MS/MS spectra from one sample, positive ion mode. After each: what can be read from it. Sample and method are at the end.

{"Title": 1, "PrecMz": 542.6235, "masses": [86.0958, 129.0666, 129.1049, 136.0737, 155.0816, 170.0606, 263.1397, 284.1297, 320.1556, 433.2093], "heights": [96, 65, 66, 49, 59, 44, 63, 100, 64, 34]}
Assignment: By mass alone: 86.0958 C5H12N+. Commonly read as 86.0958 (leucine or isoleucine immonium), though other structures fit. No confident formula. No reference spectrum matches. Observed at 156 s.

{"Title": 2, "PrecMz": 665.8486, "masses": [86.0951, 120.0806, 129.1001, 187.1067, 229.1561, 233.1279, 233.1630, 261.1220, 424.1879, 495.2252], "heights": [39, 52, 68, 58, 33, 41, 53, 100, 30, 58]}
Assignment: By mass alone: 120.0806 C8H10N+. Commonly read as 120.0806 (phenylalanine immonium), though other structures fit. No confident formula. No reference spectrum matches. Observed at 157 s.

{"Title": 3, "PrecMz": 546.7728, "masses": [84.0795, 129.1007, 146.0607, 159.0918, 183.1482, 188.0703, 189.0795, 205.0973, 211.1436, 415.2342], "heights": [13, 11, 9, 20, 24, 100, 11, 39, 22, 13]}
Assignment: No confident formula. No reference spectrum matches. Observed at 161 s.

{"Title": 4, "PrecMz": 208.1321, "masses": [98.0591, 103.0531, 107.0474, 114.0891, 120.0801, 121.0837, 134.0541, 138.1270, 152.0685, 183.1500], "heights": [9, 15, 7, 13, 100, 10, 5, 23, 7, 8], "ion": ["C5H8NO+", "C8H7+", "", "", "C8H10N+ (C4H8O2 lost)", "", "", "C9H16N+ (C3H2O2 lost)", "", ""]}
Assignment: The ion is C12H18NO2+. This scan alone may not settle the call. Observed at 162 s.

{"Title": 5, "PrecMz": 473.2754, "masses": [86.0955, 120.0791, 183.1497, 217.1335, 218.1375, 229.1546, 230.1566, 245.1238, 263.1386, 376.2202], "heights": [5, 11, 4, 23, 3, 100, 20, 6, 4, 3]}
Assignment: Tentative composition C25H37N4O5+. This scan alone may not settle the call. Observed at 169 s.

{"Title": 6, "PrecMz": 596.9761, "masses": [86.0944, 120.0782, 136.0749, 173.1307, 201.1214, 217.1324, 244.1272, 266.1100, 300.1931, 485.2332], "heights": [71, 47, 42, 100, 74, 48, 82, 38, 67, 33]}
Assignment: By mass alone: 136.0749 C8H10NO+. Commonly read as 136.0749 (tyrosine immonium), though other structures fit. No confident formula. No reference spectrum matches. Observed at 170 s.

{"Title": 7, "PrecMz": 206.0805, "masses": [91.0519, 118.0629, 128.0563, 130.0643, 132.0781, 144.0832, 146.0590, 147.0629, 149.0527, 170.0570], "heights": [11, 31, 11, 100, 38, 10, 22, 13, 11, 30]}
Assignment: Likely formula C11H11NO3 ([M+H]+, ion C11H12NO3+). Observed at 170 s.

{"Title": 8, "PrecMz": 633.1792, "masses": [153.0198, 303.0840, 304.0858, 325.0681, 331.0993, 332.0999, 341.0364, 483.1095, 488.1277, 633.1790], "heights": [3, 15, 2, 5, 22, 3, 2, 8, 2, 100], "ion": ["", "C16H15O6+", "", "C18H13O6+", "", "", "", "", "", "C28H34NaO15+ (precursor)"]}
Assignment: [M+Na]+ of C28H34O15; probably Hesperidin, COc1ccc(C2CC(=O)c3c(O)cc(OC4OC(COC5OC(C)C(O)C(O)C5O)C(O)C(O)C4O)cc3O2)cc1O or a near isomer. Likely class: Flavonoids. Observed at 172 s.
Structure candidates for C28H34O15 [M+Na]+, most likely first: Hesperidin, COc1ccc(C2CC(=O)c3c(O)cc(OC4OC(COC5OC(C)C(O)C(O)C5O)C(O)C(O)C4O)cc3O2)cc1O: 0.30 | Neohesperidin, COc1ccc(C2CC(=O)c3c(O)cc(OC4OC(CO)C(O)C(O)C4OC4OC(C)C(O)C(O)C4O)cc3O2)cc1O: 0.10 | COc1cc(C2CC(=O)c3c(O)cc(OC4OC(CO)C(O)C(O)C4OC4OC(C)C(O)C(O)C4O)cc3O2)ccc1O: 0.04 | something else: 0.56

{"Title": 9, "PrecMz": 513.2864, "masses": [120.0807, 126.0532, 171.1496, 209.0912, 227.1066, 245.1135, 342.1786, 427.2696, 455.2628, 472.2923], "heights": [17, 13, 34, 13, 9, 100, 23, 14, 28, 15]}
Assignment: By mass alone: 120.0807 C8H10N+. Commonly read as 120.0807 (phenylalanine immonium), though other structures fit. No confident formula. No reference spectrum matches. Observed at 174 s.

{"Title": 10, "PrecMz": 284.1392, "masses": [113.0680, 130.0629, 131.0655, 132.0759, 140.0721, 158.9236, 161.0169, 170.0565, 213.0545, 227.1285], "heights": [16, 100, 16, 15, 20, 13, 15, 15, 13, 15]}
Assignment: Tentative composition C16H18N3O2+. Some main peaks are unassigned, so the spectrum may be mixed. Observed at 175 s.

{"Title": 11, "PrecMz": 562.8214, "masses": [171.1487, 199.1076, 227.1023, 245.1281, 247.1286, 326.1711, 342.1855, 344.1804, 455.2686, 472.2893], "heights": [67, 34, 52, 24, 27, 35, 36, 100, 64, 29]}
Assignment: By mass alone: 171.1487 C9H19N2O+. No confident formula. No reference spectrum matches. Observed at 186 s.

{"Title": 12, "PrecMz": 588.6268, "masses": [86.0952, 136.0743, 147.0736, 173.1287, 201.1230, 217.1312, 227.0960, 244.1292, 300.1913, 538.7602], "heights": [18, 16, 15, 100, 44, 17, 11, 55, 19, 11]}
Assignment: No confident formula. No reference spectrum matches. Observed at 193 s.

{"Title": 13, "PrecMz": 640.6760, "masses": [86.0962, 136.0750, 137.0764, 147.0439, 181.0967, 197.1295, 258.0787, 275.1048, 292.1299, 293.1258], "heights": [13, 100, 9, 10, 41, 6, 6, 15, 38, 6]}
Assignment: By mass alone: 136.0750 C8H10NO+, 86.0962 C5H12N+. Commonly read as 136.0750 (tyrosine immonium), though other structures fit. No confident formula. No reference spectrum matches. Observed at 201 s.

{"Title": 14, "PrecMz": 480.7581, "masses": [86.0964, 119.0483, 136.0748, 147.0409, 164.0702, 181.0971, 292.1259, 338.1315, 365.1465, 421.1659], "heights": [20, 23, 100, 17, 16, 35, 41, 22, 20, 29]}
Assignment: By mass alone: 136.0748 C8H10NO+, 86.0964 C5H12N+. Commonly read as 136.0748 (tyrosine immonium), 86.0964 (leucine or isoleucine immonium), though other structures fit. No confident formula. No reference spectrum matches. Observed at 203 s.

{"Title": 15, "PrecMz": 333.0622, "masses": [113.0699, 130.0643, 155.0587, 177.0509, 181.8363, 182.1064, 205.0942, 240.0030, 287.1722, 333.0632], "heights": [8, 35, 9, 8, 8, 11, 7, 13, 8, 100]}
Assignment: By mass alone: 130.0643 C9H8N+, 113.0699 C5H9N2O+. Commonly read as 130.0643 (indole methylene), though other structures fit. No confident formula. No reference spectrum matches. Observed at 203 s.

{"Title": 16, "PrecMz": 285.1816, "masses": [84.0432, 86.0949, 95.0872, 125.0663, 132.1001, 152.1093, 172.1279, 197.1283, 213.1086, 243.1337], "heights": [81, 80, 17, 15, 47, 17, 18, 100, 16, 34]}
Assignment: Tentative composition C14H25N2O4+. This scan alone may not settle the call. Some main peaks are unassigned, so the spectrum may be mixed. Observed at 211 s.

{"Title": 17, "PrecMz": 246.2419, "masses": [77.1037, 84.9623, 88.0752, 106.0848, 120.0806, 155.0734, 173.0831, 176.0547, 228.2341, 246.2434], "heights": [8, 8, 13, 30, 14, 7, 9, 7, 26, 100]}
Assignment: By mass alone: 88.0752 C4H10NO+. No confident formula. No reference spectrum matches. Observed at 219 s.

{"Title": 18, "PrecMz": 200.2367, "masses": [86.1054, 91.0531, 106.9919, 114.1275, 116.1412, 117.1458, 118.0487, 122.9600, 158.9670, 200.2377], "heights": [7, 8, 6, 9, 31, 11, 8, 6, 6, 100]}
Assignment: By mass alone: 114.1275 C7H16N+. No confident formula. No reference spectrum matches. Observed at 231 s.

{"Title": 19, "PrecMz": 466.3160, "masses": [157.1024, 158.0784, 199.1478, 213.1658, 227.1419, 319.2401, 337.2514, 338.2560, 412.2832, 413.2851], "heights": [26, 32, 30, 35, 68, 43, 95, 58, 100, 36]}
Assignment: [M+H]+ of C26H43NO6, probably glycocholic acid, CC(CCC(=O)NCC(=O)O)C1CCC2C3C(O)CC4CC(O)CCC4(C)C3CC(O)C12C. Observed at 253 s.

{"Title": 20, "PrecMz": 488.2976, "masses": [213.1627, 227.1416, 227.1779, 337.2527, 412.2816, 413.2668, 414.2796, 470.2854, 471.2880, 488.2973], "heights": [1, 1, 1, 1, 1, 11, 2, 11, 3, 100], "ion": ["C16H21+", "C16H19O+", "C17H23+", "", "C26H38NO3+ (H5NaO3 lost)", "C26H37O4+ (H6NNaO2 lost)", "", "C26H41NNaO5+ (H2O lost)", "", "C26H43NNaO6+ (precursor)"]}
Assignment: Likely formula C26H43NO6 ([M+Na]+, ion C26H43NNaO6+). Likely class: Steroids and steroid derivatives. Observed at 254 s.
Structure candidates for C26H43NO6 [M+Na]+, most likely first: CC(CCC(=O)NCC(=O)O)C1CCC2C3CC(O)C4CC(O)CCC4(C)C3CC(O)C12C: 0.04 | CC(CCC(=O)NCC(=O)O)C1CCC2C3(O)CCC4CC(O)CCC4(C)C3CC(O)C12C: 0.03 | glycohyocholic acid, CC(CCC(=O)NCC(=O)O)C1CCC2C3C(O)C(O)C4CC(O)CCC4(C)C3CCC12C: 0.03 | something else: 0.90

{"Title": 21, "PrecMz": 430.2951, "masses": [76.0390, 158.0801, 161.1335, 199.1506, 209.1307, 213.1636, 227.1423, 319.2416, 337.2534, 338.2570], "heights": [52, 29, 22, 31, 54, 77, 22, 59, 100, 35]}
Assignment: The ion is C26H40NO4+. Observed at 254 s.

{"Title": 22, "PrecMz": 216.0473, "masses": [128.0617, 129.0673, 161.0422, 171.0272, 173.0311, 188.0528, 198.0362, 201.0226, 202.0269, 216.0477], "heights": [9, 5, 7, 10, 4, 4, 6, 43, 4, 100], "ion": ["C10H8+•", "", "", "", "", "", "C12H8NS+ (H2O lost)", "C11H7NOS+•", "", "C12H10NOS+ (precursor)"]}
Assignment: Likely formula C12H9NOS ([M+H]+, ion C12H10NOS+). This scan alone may not settle the call. Observed at 262 s.

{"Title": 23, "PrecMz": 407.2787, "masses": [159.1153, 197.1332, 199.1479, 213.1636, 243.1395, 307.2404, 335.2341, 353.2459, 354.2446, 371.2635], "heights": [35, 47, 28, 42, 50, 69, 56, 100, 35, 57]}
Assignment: The ion is C24H39O5+. This scan alone may not settle the call. Observed at 267 s.

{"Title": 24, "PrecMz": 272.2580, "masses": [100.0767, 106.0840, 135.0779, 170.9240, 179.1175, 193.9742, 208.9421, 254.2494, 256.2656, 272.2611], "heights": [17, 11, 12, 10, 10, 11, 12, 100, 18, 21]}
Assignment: Tentative composition C16H34NO2+. Observed at 273 s.

{"Title": 25, "PrecMz": 343.2961, "masses": [86.0933, 109.1029, 117.0685, 136.9151, 163.1454, 186.9129, 218.8674, 234.9460, 240.2310, 241.2308], "heights": [8, 9, 10, 8, 9, 8, 8, 12, 100, 11], "ion": ["", "", "C9H9+", "", "", "", "", "", "C15H30NO+", ""]}
Assignment: Tentative composition C19H39N2O3+. Likely class: Carboxylic acids and derivatives. Observed at 274 s.

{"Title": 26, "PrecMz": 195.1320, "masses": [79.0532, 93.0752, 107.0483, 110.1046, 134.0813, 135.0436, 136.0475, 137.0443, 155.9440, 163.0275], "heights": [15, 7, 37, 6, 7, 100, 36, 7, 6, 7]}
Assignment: No confident formula. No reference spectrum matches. Observed at 281 s.

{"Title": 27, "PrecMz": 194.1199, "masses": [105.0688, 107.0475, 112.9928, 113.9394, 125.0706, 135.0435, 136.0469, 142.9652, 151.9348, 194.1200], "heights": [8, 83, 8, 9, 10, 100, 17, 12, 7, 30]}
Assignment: No confident formula. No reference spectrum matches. Observed at 289 s.

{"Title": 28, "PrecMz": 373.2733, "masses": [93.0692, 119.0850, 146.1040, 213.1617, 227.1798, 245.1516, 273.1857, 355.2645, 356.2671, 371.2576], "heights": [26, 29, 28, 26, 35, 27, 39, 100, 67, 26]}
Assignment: The ion is C24H37O3+. Observed at 289 s.

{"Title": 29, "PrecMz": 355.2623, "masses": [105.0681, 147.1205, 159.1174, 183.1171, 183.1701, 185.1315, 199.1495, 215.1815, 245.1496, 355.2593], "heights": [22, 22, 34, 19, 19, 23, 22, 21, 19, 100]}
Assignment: Tentative composition C24H35O2+. Observed at 289 s.

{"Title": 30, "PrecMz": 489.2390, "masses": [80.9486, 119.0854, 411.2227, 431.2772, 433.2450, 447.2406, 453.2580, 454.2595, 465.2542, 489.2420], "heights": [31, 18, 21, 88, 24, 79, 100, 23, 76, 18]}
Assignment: By mass alone: 119.0854 C9H11+. No confident formula. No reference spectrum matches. Observed at 296 s.

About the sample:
Sample origin: Cutibacterium acnes
Acquired on: maXis
Strain: Propionibacterium acnes HL063PA2
Extract: methanol
Material: bacterial culture
Time: 72 h anaerobic incubation
Medium: fecal culture medium with bile salts
Method: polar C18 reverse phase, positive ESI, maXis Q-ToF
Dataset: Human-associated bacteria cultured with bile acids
